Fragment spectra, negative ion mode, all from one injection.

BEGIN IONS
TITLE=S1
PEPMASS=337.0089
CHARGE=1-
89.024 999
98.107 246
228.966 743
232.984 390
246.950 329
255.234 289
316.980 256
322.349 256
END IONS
Ranked ion formulas (unconfirmed): C7H15O11P2- (score 0.53, explains 70%). The first would be C7H16O11P2 as [M-H]-. Under C7H15O11P2-: fragments: 232.984 C7H6O7P-, 228.966 C4H7O7P2-, 89.024 C3H5O3-. The spectrum may be mixed. RT 2.9 min. CE 30.

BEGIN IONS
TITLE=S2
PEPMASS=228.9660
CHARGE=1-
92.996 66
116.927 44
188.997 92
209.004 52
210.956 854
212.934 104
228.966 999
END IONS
Likely inorganic or metal-containing ion. Estimated probability 0.80. RT 3.0 min. CE 30.

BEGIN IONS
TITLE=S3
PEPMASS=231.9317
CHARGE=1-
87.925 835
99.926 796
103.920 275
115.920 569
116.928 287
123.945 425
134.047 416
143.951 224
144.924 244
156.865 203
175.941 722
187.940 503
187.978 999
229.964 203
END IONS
Likely inorganic or metal-containing ion. Estimated probability 0.80. RT 3.0 min. CE 30.

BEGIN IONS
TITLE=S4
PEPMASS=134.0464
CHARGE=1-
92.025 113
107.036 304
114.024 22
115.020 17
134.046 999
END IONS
Likely Adenine, Nc1nc[nH]c2ncnc1-2 (C5H5N5, [M-H]-). Estimated probability 0.72. RT 3.1 min. CE 30.
Possible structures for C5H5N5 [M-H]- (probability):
- Adenine, Nc1nc[nH]c2ncnc1-2: 72%
- 1H-Pyrazolo[3,4-d]pyrimidin-4-amine, Nc1ncnc2[nH]ncc12: 7%
- not listed: 21%
Peak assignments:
- 134.046 C5H4N5- (precursor)
- 107.036 C4H3N4- (HCN lost)
- 92.025 C4H2N3- (CH2N2 lost)

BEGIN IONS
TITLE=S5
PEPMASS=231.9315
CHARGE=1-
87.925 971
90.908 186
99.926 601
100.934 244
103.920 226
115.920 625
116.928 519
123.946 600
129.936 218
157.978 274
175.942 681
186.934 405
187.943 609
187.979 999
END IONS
Likely inorganic or metal-containing ion. Estimated probability 0.80. RT 3.1 min. CE 30.

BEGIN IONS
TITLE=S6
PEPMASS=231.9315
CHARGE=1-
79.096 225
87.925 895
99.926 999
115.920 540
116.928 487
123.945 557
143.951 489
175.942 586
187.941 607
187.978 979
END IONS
Likely inorganic or metal-containing ion. Estimated probability 0.80. RT 3.2 min. CE 30.

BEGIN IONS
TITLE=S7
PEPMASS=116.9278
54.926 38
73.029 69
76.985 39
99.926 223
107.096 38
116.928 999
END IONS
Likely inorganic or metal-containing ion. Estimated probability 0.65. RT 3.2 min. CE 30.

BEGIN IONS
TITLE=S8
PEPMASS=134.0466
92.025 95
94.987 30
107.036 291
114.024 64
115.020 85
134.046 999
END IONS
Likely Adenine, Nc1nc[nH]c2ncnc1-2 (C5H5N5, [M-H]-). Estimated probability 0.77. RT 3.2 min. CE 30.
Possible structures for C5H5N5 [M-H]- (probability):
- Adenine, Nc1nc[nH]c2ncnc1-2: 77%
- 1H-Pyrazolo[3,4-d]pyrimidin-4-amine, Nc1ncnc2[nH]ncc12: 4%
- not listed: 19%
Peak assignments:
- 134.046 C5H4N5- (precursor)
- 107.036 C4H3N4- (HCN lost)
- 92.025 C4H2N3- (CH2N2 lost)

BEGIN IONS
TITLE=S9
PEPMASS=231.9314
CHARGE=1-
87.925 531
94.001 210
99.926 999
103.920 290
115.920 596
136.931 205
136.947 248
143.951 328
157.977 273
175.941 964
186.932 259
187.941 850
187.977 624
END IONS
Likely inorganic or metal-containing ion. Estimated probability 0.65. RT 3.2 min. CE 30.

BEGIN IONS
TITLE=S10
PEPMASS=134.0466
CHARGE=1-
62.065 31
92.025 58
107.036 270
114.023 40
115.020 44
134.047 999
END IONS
Likely Adenine, Nc1nc[nH]c2ncnc1-2 (C5H5N5, [M-H]-). Estimated probability 0.90. RT 3.3 min. CE 30.
Possible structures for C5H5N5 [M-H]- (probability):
- Adenine, Nc1nc[nH]c2ncnc1-2: 90%
- not listed: 10%
Peak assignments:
- 134.047 C5H4N5- (precursor)
- 107.036 C4H3N4- (HCN lost)
- 92.025 C4H2N3- (CH2N2 lost)

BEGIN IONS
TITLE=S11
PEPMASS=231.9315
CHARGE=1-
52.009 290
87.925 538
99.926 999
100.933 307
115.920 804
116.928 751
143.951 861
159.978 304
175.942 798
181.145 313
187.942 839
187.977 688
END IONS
Likely inorganic or metal-containing ion. Estimated probability 0.80. RT 3.3 min. CE 30.

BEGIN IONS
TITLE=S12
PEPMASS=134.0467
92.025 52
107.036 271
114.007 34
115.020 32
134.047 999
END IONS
Likely Adenine, Nc1nc[nH]c2ncnc1-2 (C5H5N5, [M-H]-). Estimated probability 0.72. RT 3.3 min. CE 30.
Possible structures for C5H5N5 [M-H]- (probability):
- Adenine, Nc1nc[nH]c2ncnc1-2: 72%
- 1,6-dihydroimidazo[4,5-e][1,2,4]triazepine, C1=NNC=Nc2nc[nH]c21: 4%
- 1H-Pyrazolo[3,4-d]pyrimidin-4-amine, Nc1ncnc2[nH]ncc12: 4%
- not listed: 20%
Peak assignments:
- 134.047 C5H4N5- (precursor)
- 107.036 C4H3N4- (HCN lost)
- 92.025 C4H2N3- (CH2N2 lost)

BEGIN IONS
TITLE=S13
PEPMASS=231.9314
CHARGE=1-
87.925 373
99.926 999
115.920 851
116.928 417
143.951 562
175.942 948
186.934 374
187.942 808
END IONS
Likely inorganic or metal-containing ion. Estimated probability 0.80. RT 3.4 min. CE 30.

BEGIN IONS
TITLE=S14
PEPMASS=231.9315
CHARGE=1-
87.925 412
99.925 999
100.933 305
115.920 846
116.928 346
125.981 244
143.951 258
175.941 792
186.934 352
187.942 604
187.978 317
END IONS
Likely inorganic or metal-containing ion. Estimated probability 0.80. RT 3.4 min. CE 30.

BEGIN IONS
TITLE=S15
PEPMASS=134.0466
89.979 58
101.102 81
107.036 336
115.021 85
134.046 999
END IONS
C5H4N5-; most likely C5H5N5 as [M-H]-. No structure assigned. Estimated probability 0.90. RT 3.5 min. CE 30.
Possible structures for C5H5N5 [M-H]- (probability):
- Adenine, Nc1nc[nH]c2ncnc1-2: 48%
- 1H-Pyrazolo[3,4-d]pyrimidin-4-amine, Nc1ncnc2[nH]ncc12: 4%
- not listed: 48%
Peak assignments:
- 134.046 C5H4N5- (precursor)
- 107.036 C4H3N4- (HCN lost)

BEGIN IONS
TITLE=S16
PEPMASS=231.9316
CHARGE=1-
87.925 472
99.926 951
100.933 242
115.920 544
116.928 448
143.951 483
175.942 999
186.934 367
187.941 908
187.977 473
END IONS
Likely inorganic or metal-containing ion. Estimated probability 0.80. RT 3.5 min. CE 30.

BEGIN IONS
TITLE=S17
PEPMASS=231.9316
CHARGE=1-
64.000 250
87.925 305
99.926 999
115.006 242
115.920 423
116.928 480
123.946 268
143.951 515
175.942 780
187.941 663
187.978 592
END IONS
Likely inorganic or metal-containing ion. Estimated probability 0.65. RT 3.6 min. CE 30.

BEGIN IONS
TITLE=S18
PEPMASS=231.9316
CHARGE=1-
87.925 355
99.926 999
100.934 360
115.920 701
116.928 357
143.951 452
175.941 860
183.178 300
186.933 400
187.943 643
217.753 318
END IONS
Likely inorganic or metal-containing ion. Estimated probability 0.80. RT 3.6 min. CE 30.

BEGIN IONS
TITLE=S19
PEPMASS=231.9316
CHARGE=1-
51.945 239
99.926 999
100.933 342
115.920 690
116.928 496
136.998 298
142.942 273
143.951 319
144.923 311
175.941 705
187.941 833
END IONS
Likely inorganic or metal-containing ion. Estimated probability 0.80. RT 3.7 min. CE 30.

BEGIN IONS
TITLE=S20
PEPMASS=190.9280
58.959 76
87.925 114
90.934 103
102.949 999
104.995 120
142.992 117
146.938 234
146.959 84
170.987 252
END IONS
Likely inorganic or metal-containing ion. Estimated probability 0.80. RT 3.7 min. CE 30.

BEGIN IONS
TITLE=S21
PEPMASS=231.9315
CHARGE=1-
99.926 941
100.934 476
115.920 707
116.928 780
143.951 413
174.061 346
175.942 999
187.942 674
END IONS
Likely inorganic or metal-containing ion. Estimated probability 0.80. RT 3.8 min. CE 30.

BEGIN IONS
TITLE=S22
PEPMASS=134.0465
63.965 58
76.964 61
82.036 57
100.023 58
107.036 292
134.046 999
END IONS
C5H4N5-; most likely C5H5N5 as [M-H]-. No structure assigned. Estimated probability 0.83. RT 3.8 min. CE 30.
Possible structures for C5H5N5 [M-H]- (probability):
- Adenine, Nc1nc[nH]c2ncnc1-2: 48%
- 1H-Pyrazolo[3,4-d]pyrimidin-4-amine, Nc1ncnc2[nH]ncc12: 3%
- not listed: 49%
Peak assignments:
- 134.046 C5H4N5- (precursor)
- 107.036 C4H3N4- (HCN lost)

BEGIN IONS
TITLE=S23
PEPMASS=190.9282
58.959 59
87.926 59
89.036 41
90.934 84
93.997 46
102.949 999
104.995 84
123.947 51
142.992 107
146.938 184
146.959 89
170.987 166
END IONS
Likely inorganic or metal-containing ion. Estimated probability 0.80. RT 3.8 min. CE 30.

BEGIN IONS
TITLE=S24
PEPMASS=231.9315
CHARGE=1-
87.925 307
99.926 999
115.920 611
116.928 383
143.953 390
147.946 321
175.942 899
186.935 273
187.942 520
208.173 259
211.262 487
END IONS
Likely inorganic or metal-containing ion. Estimated probability 0.80. RT 3.8 min. CE 30.

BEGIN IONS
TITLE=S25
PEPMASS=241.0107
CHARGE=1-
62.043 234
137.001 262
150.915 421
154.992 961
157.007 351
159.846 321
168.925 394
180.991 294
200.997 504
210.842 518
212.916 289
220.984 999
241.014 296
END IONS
Tentative composition C6H4F7O2-. RT 3.8 min. CE 30.

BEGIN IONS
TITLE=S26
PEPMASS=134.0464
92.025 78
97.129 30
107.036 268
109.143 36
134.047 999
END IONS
Likely Adenine, Nc1nc[nH]c2ncnc1-2 (C5H5N5, [M-H]-). Estimated probability 0.90. RT 3.9 min. CE 30.
Possible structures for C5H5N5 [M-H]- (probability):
- Adenine, Nc1nc[nH]c2ncnc1-2: 90%
- not listed: 10%
Peak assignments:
- 134.047 C5H4N5- (precursor)
- 107.036 C4H3N4- (HCN lost)
- 92.025 C4H2N3- (CH2N2 lost)

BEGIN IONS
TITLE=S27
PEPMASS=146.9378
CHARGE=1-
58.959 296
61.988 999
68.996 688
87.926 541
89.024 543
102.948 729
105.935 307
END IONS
Likely inorganic or metal-containing ion. This scan alone may not settle the call. Estimated probability 0.78. The spectrum may be mixed. RT 3.9 min. CE 30.

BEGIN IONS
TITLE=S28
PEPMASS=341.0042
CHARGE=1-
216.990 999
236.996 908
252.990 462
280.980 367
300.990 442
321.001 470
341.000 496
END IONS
Likely metal adduct ion. Estimated probability 0.52. RT 3.9 min. CE 30.

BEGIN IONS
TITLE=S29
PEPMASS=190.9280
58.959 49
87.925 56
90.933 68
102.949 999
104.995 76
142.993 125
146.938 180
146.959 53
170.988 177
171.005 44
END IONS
Likely inorganic or metal-containing ion. Estimated probability 0.80. RT 3.9 min. CE 30.

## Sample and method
Mass spectrometer: Thermo Q Exactive HF hybrid Orbitrap
Run type: pooled QC
Sample: material: HEK cells; chromatography: HILIC; XBridge BEH Amide (100 x 2.1mm,2.5um)
Dataset: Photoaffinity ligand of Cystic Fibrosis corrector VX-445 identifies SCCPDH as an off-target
